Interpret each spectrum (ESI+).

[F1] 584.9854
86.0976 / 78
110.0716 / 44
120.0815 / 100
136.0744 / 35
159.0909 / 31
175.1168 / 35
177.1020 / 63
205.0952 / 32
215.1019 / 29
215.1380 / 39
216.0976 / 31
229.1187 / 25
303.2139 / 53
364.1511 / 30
Fragments with one fitting formula: 120.0815 C8H10N+, 110.0716 C5H8N3+. Formula: undetermined. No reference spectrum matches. Observed at 3.7 min.

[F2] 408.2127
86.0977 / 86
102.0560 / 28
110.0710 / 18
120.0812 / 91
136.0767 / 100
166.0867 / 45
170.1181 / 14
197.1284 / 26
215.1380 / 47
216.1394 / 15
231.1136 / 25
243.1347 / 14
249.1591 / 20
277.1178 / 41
Tentatively Glu-Leu-Phe, CC(C)CC(NC(=O)C(N)CCC(=O)O)C(=O)NC(Cc1ccccc1)C(=O)O or a related isomer (C20H29N3O6, [M+H]+). Class: Polypeptides. (p = 0.57). Observed at 3.8 min.
Structure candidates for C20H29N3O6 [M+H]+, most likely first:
  Glu-Leu-Phe, CC(C)CC(NC(=O)C(N)CCC(=O)O)C(=O)NC(Cc1ccccc1)C(=O)O 57%
  Glu-Ile-Phe, CCC(C)C(NC(=O)C(N)CCC(=O)O)C(=O)NC(Cc1ccccc1)C(=O)O 9%
  something else 34%

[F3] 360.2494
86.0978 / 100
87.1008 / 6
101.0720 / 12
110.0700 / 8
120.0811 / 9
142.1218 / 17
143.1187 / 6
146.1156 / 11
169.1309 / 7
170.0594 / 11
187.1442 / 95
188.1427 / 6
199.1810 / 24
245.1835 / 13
Fragments with one fitting formula: 120.0811 C8H10N+. Formula: undetermined. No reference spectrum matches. Observed at 4.0 min.

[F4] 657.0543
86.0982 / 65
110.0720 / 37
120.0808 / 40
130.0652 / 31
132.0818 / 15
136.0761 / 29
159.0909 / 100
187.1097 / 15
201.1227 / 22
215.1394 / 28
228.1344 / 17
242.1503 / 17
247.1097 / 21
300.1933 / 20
Fragments with one fitting formula: 136.0761 C8H10NO+, 130.0652 C9H8N+, 120.0808 C8H10N+. Formula: undetermined. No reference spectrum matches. Observed at 4.0 min.

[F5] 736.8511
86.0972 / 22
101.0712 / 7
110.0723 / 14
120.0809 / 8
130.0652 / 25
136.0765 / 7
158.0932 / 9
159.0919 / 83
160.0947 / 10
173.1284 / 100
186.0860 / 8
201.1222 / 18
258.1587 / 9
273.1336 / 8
Fragments with one fitting formula: 173.1284 C8H17N2O2+, 159.0919 C10H11N2+, 130.0652 C9H8N+, 120.0809 C8H10N+, 101.0712 C4H9N2O+. Formula: undetermined. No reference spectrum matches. Observed at 4.1 min.

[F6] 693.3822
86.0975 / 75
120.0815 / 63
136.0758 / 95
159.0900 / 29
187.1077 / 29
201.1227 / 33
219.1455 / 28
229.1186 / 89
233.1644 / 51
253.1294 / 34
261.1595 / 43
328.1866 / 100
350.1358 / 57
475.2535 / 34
C33H53N6O10+; most likely C33H52N6O10 as [M+H]+. No structure assigned. (p = 0.87). Observed at 4.2 min.

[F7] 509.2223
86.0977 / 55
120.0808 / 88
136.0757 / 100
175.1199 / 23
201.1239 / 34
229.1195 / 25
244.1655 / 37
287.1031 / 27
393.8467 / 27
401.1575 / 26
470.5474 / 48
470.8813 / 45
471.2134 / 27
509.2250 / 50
Fragments with one fitting formula: 136.0757 C8H10NO+, 120.0808 C8H10N+. Formula: undetermined. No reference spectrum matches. Observed at 4.2 min.

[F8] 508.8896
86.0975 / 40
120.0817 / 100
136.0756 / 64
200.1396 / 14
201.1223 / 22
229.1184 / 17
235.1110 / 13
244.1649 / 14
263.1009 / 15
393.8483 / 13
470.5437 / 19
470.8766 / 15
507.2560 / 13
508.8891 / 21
Fragments with one fitting formula: 136.0756 C8H10NO+. Formula: undetermined. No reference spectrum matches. Observed at 4.2 min.

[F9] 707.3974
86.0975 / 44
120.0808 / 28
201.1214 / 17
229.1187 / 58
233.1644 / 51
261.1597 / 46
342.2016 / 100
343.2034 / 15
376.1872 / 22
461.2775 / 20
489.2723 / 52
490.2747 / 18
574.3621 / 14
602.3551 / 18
C34H55N6O10+; most likely C34H54N6O10 as [M+H]+. No structure assigned. (p = 0.88). Observed at 4.3 min.

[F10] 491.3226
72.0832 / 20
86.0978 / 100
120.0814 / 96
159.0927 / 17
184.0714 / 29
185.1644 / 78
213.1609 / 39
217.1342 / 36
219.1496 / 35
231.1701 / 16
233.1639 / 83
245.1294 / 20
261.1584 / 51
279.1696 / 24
C26H43N4O5+; most likely C26H42N4O5 as [M+H]+. No structure assigned. Class: Polypeptides. (p = 0.95). Observed at 4.3 min.

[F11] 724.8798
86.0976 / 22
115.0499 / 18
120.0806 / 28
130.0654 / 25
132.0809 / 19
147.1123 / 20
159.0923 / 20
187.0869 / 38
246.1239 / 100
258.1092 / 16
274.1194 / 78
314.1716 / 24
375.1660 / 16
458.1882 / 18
Fragments with one fitting formula: 159.0923 C10H11N2+, 147.1123 C6H15N2O2+, 132.0809 C9H10N+, 130.0654 C9H8N+, 120.0806 C8H10N+. Formula: undetermined. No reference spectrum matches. Observed at 4.4 min.

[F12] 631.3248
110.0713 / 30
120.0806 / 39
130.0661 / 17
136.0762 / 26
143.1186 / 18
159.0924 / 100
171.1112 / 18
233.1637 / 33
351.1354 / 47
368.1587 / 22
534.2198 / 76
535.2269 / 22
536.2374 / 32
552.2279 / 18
Fragments with one fitting formula: 159.0924 C10H11N2+, 143.1186 C7H15N2O+, 136.0762 C8H10NO+, 120.0806 C8H10N+, 110.0713 C5H8N3+. Formula: undetermined. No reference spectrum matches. Observed at 4.4 min.

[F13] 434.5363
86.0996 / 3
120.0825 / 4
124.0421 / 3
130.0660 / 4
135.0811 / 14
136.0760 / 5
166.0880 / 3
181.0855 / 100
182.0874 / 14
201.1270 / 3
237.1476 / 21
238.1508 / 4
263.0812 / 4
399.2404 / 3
Fragments with one fitting formula: 136.0760 C8H10NO+, 135.0811 C9H11O+. Formula: undetermined. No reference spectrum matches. Observed at 4.6 min.

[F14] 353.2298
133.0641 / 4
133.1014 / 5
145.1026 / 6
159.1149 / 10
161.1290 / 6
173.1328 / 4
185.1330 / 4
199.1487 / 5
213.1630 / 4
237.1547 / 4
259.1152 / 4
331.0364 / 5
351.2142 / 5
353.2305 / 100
Tentative composition C18H34NaO5+. Another ion of the same compound would help confirm this. (p = 0.68). Observed at 4.8 min.

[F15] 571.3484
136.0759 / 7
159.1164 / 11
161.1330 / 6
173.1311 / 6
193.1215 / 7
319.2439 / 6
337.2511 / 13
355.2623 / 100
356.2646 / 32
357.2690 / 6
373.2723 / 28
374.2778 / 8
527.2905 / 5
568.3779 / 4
Tentative composition C30H51O10+. This spectrum alone may not be enough to confirm it. Much of the strong signal is not assigned to this ion. Observed at 4.8 min.

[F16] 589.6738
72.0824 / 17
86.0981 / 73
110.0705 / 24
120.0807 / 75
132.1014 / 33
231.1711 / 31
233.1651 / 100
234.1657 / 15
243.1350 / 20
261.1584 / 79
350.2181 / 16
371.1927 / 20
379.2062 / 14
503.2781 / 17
Fragments with one fitting formula: 120.0807 C8H10N+. Formula: undetermined. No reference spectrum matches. Observed at 4.9 min.

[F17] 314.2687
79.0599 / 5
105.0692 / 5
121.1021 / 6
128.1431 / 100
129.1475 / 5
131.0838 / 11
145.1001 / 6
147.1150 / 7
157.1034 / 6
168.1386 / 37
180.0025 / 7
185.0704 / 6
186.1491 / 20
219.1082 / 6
Ion formula C18H36NO3+; adduct and structure open. This scan alone may not settle the call. (p = 0.97). Observed at 5.1 min.

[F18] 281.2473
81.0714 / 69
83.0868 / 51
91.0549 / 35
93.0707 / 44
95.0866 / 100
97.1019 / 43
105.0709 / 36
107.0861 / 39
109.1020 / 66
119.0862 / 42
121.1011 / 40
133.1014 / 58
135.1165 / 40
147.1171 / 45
Ion formula C18H33O2+; adduct and structure open. Class: Fatty Acyls. (p = 1.00). Observed at 6.9 min.

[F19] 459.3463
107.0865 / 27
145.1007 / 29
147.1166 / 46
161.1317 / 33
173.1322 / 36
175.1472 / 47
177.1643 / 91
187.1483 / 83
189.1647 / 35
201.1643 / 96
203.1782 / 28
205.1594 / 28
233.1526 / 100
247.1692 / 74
C29H47O4+; most likely C29H46O4 as [M+H]+. No structure assigned. Class: Prenol lipids. (p = 0.99). Observed at 7.0 min.

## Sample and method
Species: Mus musculus
Acquired on: maXis
Study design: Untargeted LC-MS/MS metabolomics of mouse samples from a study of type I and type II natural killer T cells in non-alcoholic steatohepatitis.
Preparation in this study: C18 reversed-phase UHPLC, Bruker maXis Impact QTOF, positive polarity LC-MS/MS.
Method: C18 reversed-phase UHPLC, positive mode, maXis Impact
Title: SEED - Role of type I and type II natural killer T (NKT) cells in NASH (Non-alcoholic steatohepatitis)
